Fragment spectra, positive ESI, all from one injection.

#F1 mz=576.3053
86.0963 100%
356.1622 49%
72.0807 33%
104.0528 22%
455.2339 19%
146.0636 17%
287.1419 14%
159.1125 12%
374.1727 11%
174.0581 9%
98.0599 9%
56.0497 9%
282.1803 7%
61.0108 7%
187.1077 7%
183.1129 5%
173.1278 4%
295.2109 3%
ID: Tentative composition C33H42N3O6+. This ion alone may not settle the call. Confidence 0.58. Retention 309 s.
Peaks: 56.0497 C3H6N+; 72.0807 C4H10N+; 86.0963 C5H12N+; 98.0599 C5H8NO+; 159.1125 C7H15N2O2+; 183.1129 C9H15N2O2+; 187.1077 C8H15N2O3+; 282.1803 C14H24N3O3+; 287.1419 C21H19O+; 356.1622 C21H24O5+•; 374.1727 C21H26O6+•; 455.2339 C29H31N2O3+

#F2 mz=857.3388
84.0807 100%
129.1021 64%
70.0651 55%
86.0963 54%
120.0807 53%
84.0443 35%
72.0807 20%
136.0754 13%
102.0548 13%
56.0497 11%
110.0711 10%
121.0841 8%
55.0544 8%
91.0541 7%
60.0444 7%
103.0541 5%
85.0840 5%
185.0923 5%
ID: Low-mass fragments fit 136.0754 C8H10NO+, 129.1021 C6H13N2O+, 120.0807 C8H10N+, 110.0711 C5H8N3+, 103.0541 C8H7+, 102.0548 C4H8NO2+, 91.0541 C7H7+, 86.0963 C5H12N+, 84.0807 C5H10N+, 84.0443 C4H6NO+, 72.0807 C4H10N+, 70.0651 C4H8N+, 60.0444 C2H6NO+, 56.0497 C3H6N+, 55.0544 C4H7+. Commonly read as 120.0807 (phenylalanine immonium), 86.0963 (leucine or isoleucine immonium), 84.0807 (lysine or pipecolate immonium), though other structures fit. Retention 307 s.

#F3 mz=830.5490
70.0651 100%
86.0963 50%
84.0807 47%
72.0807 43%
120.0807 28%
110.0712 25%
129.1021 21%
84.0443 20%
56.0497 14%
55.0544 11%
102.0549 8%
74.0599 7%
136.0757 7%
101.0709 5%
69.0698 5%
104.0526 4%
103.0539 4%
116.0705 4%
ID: Low-mass fragments fit 136.0757 C8H10NO+, 129.1021 C6H13N2O+, 120.0807 C8H10N+, 110.0712 C5H8N3+, 102.0549 C4H8NO2+, 101.0709 C4H9N2O+, 86.0963 C5H12N+, 84.0807 C5H10N+, 84.0443 C4H6NO+, 74.0599 C3H8NO+, 72.0807 C4H10N+, 70.0651 C4H8N+, 69.0698 C5H9+, 56.0497 C3H6N+, 55.0544 C4H7+. Commonly read as 120.0807 (phenylalanine immonium), 110.0712 (histidine immonium), 86.0963 (leucine or isoleucine immonium), though other structures fit. Retention 310 s.

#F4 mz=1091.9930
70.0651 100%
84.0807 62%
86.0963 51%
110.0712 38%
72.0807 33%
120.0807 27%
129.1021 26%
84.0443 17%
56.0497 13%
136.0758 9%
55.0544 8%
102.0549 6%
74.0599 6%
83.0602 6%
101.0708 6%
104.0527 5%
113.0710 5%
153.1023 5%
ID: Low-mass fragments fit 136.0758 C8H10NO+, 129.1021 C6H13N2O+, 120.0807 C8H10N+, 110.0712 C5H8N3+, 102.0549 C4H8NO2+, 101.0708 C4H9N2O+, 86.0963 C5H12N+, 84.0807 C5H10N+, 84.0443 C4H6NO+, 83.0602 C4H7N2+, 74.0599 C3H8NO+, 72.0807 C4H10N+, 70.0651 C4H8N+, 56.0497 C3H6N+, 55.0544 C4H7+. Commonly read as 120.0807 (phenylalanine immonium), 110.0712 (histidine immonium), 86.0963 (leucine or isoleucine immonium), though other structures fit. Retention 309 s.

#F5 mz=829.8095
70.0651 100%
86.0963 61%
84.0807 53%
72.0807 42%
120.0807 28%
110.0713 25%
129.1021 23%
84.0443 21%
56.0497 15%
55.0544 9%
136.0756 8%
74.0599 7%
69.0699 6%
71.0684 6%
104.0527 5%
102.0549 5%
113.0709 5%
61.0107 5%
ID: Low-mass fragments fit 136.0756 C8H10NO+, 129.1021 C6H13N2O+, 120.0807 C8H10N+, 113.0709 C5H9N2O+, 110.0713 C5H8N3+, 102.0549 C4H8NO2+, 86.0963 C5H12N+, 84.0807 C5H10N+, 84.0443 C4H6NO+, 74.0599 C3H8NO+, 72.0807 C4H10N+, 70.0651 C4H8N+, 69.0699 C5H9+, 56.0497 C3H6N+, 55.0544 C4H7+. Commonly read as 120.0807 (phenylalanine immonium), 110.0713 (histidine immonium), 86.0963 (leucine or isoleucine immonium), though other structures fit. Retention 310 s.

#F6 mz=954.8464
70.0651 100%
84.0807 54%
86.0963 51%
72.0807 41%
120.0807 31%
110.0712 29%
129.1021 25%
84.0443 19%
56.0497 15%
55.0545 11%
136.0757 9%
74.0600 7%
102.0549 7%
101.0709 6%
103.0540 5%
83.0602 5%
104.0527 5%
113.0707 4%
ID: Low-mass fragments fit 136.0757 C8H10NO+, 129.1021 C6H13N2O+, 120.0807 C8H10N+, 110.0712 C5H8N3+, 103.0540 C8H7+, 102.0549 C4H8NO2+, 101.0709 C4H9N2O+, 86.0963 C5H12N+, 84.0807 C5H10N+, 84.0443 C4H6NO+, 74.0600 C3H8NO+, 72.0807 C4H10N+, 70.0651 C4H8N+, 56.0497 C3H6N+, 55.0545 C4H7+. Commonly read as 120.0807 (phenylalanine immonium), 110.0712 (histidine immonium), 86.0963 (leucine or isoleucine immonium), though other structures fit. Retention 310 s.

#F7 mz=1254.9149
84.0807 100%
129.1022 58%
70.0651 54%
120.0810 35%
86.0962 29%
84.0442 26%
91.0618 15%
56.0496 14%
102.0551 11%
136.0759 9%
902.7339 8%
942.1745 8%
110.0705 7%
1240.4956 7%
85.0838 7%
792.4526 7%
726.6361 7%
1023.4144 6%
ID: Low-mass fragments fit 136.0759 C8H10NO+, 129.1022 C6H13N2O+, 120.0810 C8H10N+, 102.0551 C4H8NO2+, 86.0962 C5H12N+, 84.0807 C5H10N+, 84.0442 C4H6NO+, 70.0651 C4H8N+, 56.0496 C3H6N+. Commonly read as 120.0810 (phenylalanine immonium), 86.0962 (leucine or isoleucine immonium), 84.0807 (lysine or pipecolate immonium), though other structures fit. Retention 310 s.

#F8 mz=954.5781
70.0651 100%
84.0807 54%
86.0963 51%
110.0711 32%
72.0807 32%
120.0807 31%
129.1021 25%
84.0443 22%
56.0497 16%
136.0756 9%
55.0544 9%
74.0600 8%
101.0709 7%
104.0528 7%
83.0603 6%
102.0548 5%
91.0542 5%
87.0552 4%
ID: Low-mass fragments fit 136.0756 C8H10NO+, 129.1021 C6H13N2O+, 120.0807 C8H10N+, 110.0711 C5H8N3+, 102.0548 C4H8NO2+, 101.0709 C4H9N2O+, 86.0963 C5H12N+, 84.0807 C5H10N+, 84.0443 C4H6NO+, 83.0603 C4H7N2+, 74.0600 C3H8NO+, 72.0807 C4H10N+, 70.0651 C4H8N+, 56.0497 C3H6N+, 55.0544 C4H7+. Commonly read as 120.0807 (phenylalanine immonium), 110.0711 (histidine immonium), 86.0963 (leucine or isoleucine immonium), though other structures fit. Retention 308 s.

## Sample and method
Organism: Mus musculus
MS platform: Q Exactive
Study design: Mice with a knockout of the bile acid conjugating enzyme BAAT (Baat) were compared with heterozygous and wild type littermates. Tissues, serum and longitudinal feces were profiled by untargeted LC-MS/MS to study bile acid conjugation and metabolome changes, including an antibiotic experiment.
Material: kidney
Genotype: Baat knockout
Extract: 70% methanol
Project: BAAT knockout mouse metabolome
Tags: Mouse, bile acid, BAAT
